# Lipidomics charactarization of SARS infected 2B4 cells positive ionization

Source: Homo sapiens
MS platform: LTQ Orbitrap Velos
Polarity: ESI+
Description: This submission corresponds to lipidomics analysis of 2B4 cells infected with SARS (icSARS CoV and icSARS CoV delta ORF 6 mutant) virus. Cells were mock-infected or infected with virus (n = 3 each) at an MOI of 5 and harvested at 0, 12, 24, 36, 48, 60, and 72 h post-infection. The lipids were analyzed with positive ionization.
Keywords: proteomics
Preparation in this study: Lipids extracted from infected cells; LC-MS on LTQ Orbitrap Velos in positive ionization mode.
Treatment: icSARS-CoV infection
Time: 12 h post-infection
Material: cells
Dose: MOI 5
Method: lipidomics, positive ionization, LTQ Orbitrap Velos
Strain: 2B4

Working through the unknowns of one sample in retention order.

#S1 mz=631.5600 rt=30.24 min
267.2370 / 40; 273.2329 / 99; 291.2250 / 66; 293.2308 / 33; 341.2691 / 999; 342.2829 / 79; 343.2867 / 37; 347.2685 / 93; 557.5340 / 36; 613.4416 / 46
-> Tentative composition C41H75O4+. This scan alone may not settle the call.

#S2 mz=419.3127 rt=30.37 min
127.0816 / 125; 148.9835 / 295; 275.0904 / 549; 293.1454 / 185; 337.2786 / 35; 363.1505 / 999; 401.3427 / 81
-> Tentative composition C26H43O4+. This scan alone may not settle the call. Much of the strong signal is not assigned to this ion.

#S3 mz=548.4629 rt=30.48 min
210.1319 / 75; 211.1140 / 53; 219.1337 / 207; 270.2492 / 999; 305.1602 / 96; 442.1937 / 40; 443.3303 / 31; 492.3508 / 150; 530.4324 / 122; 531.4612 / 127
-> Tentative composition C34H62NO4+. This scan alone may not settle the call. Much of the strong signal is not assigned to this ion.

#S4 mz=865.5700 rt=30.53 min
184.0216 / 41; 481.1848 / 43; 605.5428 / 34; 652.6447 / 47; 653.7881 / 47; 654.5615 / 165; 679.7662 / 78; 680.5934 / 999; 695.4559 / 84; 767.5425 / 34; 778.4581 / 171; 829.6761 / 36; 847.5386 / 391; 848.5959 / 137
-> Tentative composition C45H86O13P+. Another ion of the same compound would help confirm this.

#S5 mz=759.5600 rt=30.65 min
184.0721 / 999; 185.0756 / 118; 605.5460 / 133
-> Candidate ion formulas, none certain: C41H80N2O8P+, score 0.72. The first would be C41H79N2O8P as [M+H]+. Under C41H80N2O8P+: main product ions: 605.5460 C39H73O4+, 184.0721 C5H15NO4P+.

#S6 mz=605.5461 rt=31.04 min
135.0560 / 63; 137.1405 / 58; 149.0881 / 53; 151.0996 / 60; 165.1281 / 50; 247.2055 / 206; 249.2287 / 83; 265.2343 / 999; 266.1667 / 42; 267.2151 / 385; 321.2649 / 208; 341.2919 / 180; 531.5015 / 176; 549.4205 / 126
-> Tentative composition C39H73O4+. This scan alone may not settle the call.

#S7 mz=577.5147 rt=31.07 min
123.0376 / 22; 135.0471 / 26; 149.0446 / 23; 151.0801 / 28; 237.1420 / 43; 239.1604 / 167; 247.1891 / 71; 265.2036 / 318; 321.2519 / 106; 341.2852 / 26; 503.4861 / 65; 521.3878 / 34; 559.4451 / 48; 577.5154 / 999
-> Composition C37H69O4+; not identified further. This scan alone may not settle the call.

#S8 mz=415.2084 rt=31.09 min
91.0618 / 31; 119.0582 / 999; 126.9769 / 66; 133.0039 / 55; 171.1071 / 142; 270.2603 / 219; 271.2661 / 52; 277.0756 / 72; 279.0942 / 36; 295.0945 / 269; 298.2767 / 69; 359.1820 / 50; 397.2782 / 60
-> Tentative composition C24H31O6+. This scan alone may not settle the call. Much of the strong signal is not assigned to this ion.

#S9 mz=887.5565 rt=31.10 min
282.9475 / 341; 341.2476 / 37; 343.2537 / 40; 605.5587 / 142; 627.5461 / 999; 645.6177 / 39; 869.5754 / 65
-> Tentatively the lipid PI 38:4 (C47H83O13P, [M+H]+). This scan alone may not settle the call.
Fragment ions: 627.5461 C45H71O+; 605.5587 C36H78O4P+; 282.9475 C6H4O11P+

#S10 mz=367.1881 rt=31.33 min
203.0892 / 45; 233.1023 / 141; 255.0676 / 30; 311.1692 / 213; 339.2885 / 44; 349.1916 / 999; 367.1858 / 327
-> Composition C23H27O4+; not identified further. This scan alone may not settle the call. Much of the strong signal is not assigned to this ion.

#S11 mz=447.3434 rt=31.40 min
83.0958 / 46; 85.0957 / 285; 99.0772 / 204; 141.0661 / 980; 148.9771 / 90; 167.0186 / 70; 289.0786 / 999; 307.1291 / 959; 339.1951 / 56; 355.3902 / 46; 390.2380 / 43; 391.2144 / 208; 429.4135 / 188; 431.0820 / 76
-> Tentative composition C28H47O4+. This scan alone may not settle the call. Much of the strong signal is not assigned to this ion.

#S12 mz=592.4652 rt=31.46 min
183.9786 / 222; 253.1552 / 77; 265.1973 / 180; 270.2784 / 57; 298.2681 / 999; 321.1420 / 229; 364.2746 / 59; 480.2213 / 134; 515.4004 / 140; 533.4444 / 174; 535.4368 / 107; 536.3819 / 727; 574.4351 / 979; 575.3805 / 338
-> Composition C32H67NO6P+; not identified further. This scan alone may not settle the call.

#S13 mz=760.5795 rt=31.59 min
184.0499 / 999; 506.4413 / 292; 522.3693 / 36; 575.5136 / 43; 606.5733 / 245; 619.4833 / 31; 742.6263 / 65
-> Tentative composition C42H83NO8P+.
Fragment ions: 184.0499 C12H8O2+•

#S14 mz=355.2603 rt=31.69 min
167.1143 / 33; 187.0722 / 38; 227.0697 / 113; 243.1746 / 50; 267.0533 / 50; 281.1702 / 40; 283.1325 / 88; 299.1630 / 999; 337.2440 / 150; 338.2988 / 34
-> Tentative composition C24H35O2+. This scan alone may not settle the call. Much of the strong signal is not assigned to this ion.

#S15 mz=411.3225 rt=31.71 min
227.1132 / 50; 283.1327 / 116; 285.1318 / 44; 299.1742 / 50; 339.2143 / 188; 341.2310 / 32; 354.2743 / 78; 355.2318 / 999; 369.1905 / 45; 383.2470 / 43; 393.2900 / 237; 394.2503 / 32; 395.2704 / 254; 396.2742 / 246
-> Tentative composition C28H43O2+. This scan alone may not settle the call. Much of the strong signal is not assigned to this ion.
